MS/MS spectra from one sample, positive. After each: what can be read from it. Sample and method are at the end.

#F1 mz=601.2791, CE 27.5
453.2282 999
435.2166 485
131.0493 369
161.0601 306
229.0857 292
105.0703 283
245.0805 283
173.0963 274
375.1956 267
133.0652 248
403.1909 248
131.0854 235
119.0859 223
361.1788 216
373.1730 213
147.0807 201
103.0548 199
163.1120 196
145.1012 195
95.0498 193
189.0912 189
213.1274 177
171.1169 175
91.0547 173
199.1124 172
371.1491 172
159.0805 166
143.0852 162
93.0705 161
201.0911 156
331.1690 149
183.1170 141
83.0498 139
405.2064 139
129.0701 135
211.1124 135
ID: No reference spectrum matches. Tentative formulas, best first: C28H45N2O10S+, score 0.09. Low-mass fragments fit 171.1169 C13H15+, 163.1120 C11H15O+, 159.0805 C11H11O+, 145.1012 C11H13+, 131.0854 C10H11+, 129.0701 C10H9+, 119.0859 C9H11+, 105.0703 C8H9+, 103.0548 C8H7+, 95.0498 C6H7O+, 93.0705 C7H9+, 91.0547 C7H7+, 83.0498 C5H7O+.

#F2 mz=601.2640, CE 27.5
83.0499 999 C5H7O+
55.0551 627 C4H7+
157.1013 268 C12H13+
171.1171 241 C13H15+
105.0703 147 C8H9+
183.1172 144 C14H15+
119.0860 130 C9H11+
149.0963 117 C10H13O+
91.0550 115 C7H7+
169.1014 111 C13H13+
131.0492 110 C9H7O+
79.0550 108 C6H7+
437.1951 108
185.1324 103 C14H17+
107.0860 98 C8H11+
93.0706 97 C7H9+
81.0705 89 C6H9+
117.0705 89 C9H9+
143.0856 79 C11H11+
145.1016 79 C11H13+
207.1179 79 C16H15+
235.1494 76 C18H19+
199.1121 75 C14H15O+
131.0862 71 C10H11+
213.1278 70 C15H17O+
377.1732 70
173.0963 69 C12H13O+
95.0863 67 C7H11+
135.0806 66 C9H11O+
221.1319 65
133.1014 64 C10H13+
156.0935 64
247.1510 63
231.1385 61 C15H19O2+
95.0497 60 C6H7O+
133.0652 60 C9H9O+
ID: Ion C32H41O11+, likely [M+H]+ of C32H40O11; structure open. Confidence 0.84.

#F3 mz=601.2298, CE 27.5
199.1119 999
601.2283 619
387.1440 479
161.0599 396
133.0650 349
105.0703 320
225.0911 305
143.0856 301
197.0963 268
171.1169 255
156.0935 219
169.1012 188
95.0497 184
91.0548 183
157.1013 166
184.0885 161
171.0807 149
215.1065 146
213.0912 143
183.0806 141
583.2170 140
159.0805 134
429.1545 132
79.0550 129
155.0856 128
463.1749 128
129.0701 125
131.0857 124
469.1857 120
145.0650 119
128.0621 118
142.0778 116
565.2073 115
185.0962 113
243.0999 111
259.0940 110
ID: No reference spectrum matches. Tentative formulas, best first: C31H37O12+, score 0.71; C32H33N4O8+, score 0.17. Top candidate: [M+H]+ of C31H36O12. If C31H37O12+: assigned ions: 583.2170 C31H35O11+, 565.2073 C31H33O10+, 469.1857 C26H29O8+, 463.1749 C27H27O7+, 429.1545 C23H25O8+, 387.1440 C21H23O7+, 225.0911 C15H13O2+, 215.1065 C14H15O2+, 213.0912 C14H13O2+, 199.1119 C14H15O+, 197.0963 C14H13O+, 185.0962 C13H13O+, 183.0806 C13H11O+, 171.1169 C13H15+, 171.0807 C12H11O+, 169.1012 C13H13+, 161.0599 C10H9O2+, 159.0805 C11H11O+, 157.1013 C12H13+, 155.0856 C12H11+, 145.0650 C10H9O+, 143.0856 C11H11+, 133.0650 C9H9O+, 131.0857 C10H11+, 129.0701 C10H9+, 105.0703 C8H9+, 95.0497 C6H7O+, 91.0548 C7H7+, 79.0550 C6H7+.

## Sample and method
Organism listed for the study: Melia azedarach
Instrument: Q Exactive
Dataset: Reference metabolome of Melia azedarach, several tissues, redundant spectra removed
